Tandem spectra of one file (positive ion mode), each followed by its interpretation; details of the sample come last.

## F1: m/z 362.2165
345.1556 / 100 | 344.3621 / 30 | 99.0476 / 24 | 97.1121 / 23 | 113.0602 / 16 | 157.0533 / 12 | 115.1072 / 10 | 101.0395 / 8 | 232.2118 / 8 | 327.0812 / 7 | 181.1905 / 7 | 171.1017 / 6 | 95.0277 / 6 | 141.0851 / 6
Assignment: The ion is C17H32NO7+. This scan alone may not settle the call. Some main peaks are unassigned, so the spectrum may be mixed. Elutes at 149 s.

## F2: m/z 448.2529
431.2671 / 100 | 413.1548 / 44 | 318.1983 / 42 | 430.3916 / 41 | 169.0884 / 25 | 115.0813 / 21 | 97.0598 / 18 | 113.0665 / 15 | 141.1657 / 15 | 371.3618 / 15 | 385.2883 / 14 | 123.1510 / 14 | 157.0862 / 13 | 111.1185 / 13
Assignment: Fragments with one fitting formula: 157.0862 C8H13O3+. Elutes at 136 s.

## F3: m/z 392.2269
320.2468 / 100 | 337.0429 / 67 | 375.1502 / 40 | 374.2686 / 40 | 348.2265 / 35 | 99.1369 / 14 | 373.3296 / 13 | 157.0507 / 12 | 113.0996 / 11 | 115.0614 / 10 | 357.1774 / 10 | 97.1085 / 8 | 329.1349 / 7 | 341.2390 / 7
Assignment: Fragments with one fitting formula: 157.0507 C8H5N4+. Elutes at 146 s.

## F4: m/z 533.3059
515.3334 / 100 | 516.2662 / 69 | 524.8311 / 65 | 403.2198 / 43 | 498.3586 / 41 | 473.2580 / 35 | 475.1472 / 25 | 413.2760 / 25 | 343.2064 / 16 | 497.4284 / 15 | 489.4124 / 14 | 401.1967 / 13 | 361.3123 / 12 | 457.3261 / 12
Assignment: Best ion formula, uncertain: C28H46NaO8+. This scan alone may not settle the call. Some main peaks are unassigned, so the spectrum may be mixed. Elutes at 136 s.

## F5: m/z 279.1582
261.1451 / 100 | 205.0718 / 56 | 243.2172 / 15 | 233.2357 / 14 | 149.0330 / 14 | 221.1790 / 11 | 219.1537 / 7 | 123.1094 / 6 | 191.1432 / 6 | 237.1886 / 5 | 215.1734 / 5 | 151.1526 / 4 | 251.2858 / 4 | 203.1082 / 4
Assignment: Best ion formula, uncertain: C16H23O4+. Some main peaks are unassigned, so the spectrum may be mixed. Elutes at 132 s.

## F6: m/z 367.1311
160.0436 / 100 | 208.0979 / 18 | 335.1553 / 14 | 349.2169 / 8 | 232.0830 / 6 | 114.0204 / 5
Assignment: The ion is C17H23N2O5S+. This scan alone may not settle the call. Elutes at 142 s.

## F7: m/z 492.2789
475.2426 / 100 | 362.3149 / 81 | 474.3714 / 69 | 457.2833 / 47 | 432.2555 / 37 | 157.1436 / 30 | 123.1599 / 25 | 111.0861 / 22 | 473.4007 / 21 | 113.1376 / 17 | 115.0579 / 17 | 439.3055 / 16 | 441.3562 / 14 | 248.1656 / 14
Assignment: The ion is C23H42NO10+. This scan alone may not settle the call. Some main peaks are unassigned, so the spectrum may be mixed. Elutes at 123 s.

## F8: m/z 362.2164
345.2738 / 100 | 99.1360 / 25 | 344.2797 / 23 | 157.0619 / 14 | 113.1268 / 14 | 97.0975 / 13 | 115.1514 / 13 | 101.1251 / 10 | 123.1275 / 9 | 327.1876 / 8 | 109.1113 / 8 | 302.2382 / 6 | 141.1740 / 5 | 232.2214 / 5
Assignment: The ion is C17H32NO7+. This scan alone may not settle the call. Some main peaks are unassigned, so the spectrum may be mixed. Elutes at 128 s.

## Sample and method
Organism: Homo sapiens
Mass spectrometer: LTQ Orbitrap Velos
Treatment: mock infection (no virus)
Time: 8 h
Material: hepatocarcinoma cell line cells
Extract: chloroform/methanol lipid phase (MPLEx)
Method: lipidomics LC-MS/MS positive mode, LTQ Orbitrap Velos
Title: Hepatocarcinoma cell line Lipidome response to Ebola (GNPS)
Tags: omics, lipidomics, Ebola
